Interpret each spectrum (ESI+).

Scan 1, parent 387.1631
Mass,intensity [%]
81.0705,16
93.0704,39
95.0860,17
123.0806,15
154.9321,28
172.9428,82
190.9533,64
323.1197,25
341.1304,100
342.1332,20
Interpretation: By mass alone: 95.0860 C7H11+, 93.0704 C7H9+, 81.0705 C6H9+. Formula: undetermined. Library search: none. Retention time: 5.0 min.

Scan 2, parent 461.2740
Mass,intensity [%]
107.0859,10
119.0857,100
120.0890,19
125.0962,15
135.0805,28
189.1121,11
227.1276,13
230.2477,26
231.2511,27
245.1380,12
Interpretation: Likely formula C23H40O9 ([M+H]+, ion C23H41O9+). Estimated probability 0.85. Retention time: 4.9 min.
Peak formulas, by exact mass: 245.1380 C12H21O5+ | 227.1276 C12H19O4+ | 189.1121 C9H17O4+ | 135.0805 C9H11O+ | 119.0857 C9H11+ | 107.0859 C8H11+

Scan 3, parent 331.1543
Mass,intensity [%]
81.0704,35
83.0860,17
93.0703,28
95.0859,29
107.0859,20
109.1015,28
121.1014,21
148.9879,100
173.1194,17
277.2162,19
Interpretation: Tentative composition C19H23O5+. Another ion of the same compound would help confirm this. Estimated probability 0.71. Retention time: 4.9 min.
Peak formulas, by exact mass: 121.1014 C9H13+ | 109.1015 C8H13+ | 107.0859 C8H11+ | 95.0859 C7H11+ | 93.0703 C7H9+ | 83.0860 C6H11+ | 81.0704 C6H9+

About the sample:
Source given for the study: Homo sapiens
Instrument: Q Exactive
Preparation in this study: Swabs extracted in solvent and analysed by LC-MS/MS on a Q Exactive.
Material: car surface swab
Area: driver
Dataset: MS Group 3 through 3
Tags: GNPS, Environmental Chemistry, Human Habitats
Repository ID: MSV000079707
